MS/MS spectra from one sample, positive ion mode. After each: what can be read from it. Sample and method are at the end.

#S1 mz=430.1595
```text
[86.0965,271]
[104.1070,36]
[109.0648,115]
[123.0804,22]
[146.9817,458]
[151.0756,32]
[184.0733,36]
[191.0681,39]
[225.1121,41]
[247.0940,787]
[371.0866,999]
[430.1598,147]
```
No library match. Tentative formulas, best first: C17H30NNaO8P+ 0.14. Losses from the precursor: C3H9N to 371.0866. Small ions: 86.0965 C5H12N+. Retention time: 1.9 min.

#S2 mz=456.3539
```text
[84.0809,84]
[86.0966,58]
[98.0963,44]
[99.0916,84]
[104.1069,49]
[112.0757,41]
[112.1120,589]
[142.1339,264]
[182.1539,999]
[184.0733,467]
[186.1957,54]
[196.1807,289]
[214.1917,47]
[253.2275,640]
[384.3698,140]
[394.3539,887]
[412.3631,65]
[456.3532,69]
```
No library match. Tentative formulas, best first: C23H46N5O4+ 0.15. Small ions: 112.1120 C7H14N+, 99.0916 C5H11N2+, 86.0966 C5H12N+, 84.0809 C5H10N+. Retention time: 1.9 min.

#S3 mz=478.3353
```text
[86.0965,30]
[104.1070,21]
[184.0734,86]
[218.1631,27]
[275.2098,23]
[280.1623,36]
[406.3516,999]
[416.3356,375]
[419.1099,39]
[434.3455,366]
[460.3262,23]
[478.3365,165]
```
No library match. Tentative formulas, best first: C24H48NO8+ 0.54; C28H48NO3S+ 0.41. Top candidate: [M+H]+ of C24H47NO8. Assuming C24H48NO8+: fragment formulas: 434.3455 C23H48NO6+, 416.3356 C23H46NO5+, 406.3516 C22H48NO5+. Losses from the precursor: CO2 to 434.3455. Retention time: 2.0 min.

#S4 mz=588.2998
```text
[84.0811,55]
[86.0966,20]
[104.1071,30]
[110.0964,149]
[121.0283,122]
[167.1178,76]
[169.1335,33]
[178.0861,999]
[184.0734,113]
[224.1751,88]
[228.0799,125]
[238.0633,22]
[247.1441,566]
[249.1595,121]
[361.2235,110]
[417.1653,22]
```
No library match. No formula scored well. Small ions: 110.0964 C7H12N+, 84.0811 C5H10N+. Retention time: 2.0 min.

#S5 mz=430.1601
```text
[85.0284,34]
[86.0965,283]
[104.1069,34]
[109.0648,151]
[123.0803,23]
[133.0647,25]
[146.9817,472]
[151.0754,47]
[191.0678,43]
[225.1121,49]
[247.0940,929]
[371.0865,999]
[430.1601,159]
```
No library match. Tentative formulas, best first: C17H30NNaO8P+ 0.13. Losses from the precursor: C3H9N to 371.0865. Small ions: 86.0965 C5H12N+. Retention time: 2.0 min.

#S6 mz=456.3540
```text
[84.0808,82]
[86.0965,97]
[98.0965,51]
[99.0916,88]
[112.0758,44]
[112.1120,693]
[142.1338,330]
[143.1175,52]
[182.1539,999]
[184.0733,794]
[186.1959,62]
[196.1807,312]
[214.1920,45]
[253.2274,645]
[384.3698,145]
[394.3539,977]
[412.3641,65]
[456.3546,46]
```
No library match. No formula scored well. Small ions: 112.1120 C7H14N+, 99.0916 C5H11N2+, 98.0965 C6H12N+, 86.0965 C5H12N+, 84.0808 C5H10N+. Retention time: 2.0 min.

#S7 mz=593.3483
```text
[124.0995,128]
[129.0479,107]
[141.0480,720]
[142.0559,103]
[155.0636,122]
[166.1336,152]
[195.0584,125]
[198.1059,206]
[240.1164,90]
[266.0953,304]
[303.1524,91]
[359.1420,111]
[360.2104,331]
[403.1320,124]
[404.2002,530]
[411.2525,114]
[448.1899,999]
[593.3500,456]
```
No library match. No formula scored well. Retention time: 2.1 min.

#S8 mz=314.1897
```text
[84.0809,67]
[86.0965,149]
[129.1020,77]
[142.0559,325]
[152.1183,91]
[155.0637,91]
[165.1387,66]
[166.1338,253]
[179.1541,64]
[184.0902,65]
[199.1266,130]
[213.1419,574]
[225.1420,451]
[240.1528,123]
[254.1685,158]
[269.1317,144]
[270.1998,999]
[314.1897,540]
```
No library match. Tentative formulas, best first: C15H28N3O2S+ 0.30. Losses from the precursor: CO2 to 270.1998, C2H7N to 269.1317, C2H4O2 to 254.1685. Small ions: 165.1387 C10H17N2+, 86.0965 C5H12N+, 84.0809 C5H10N+. Retention time: 2.2 min.

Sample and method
Species: Tunicata
Acquired on: 6545 Q-TOF LC/MS
Preparation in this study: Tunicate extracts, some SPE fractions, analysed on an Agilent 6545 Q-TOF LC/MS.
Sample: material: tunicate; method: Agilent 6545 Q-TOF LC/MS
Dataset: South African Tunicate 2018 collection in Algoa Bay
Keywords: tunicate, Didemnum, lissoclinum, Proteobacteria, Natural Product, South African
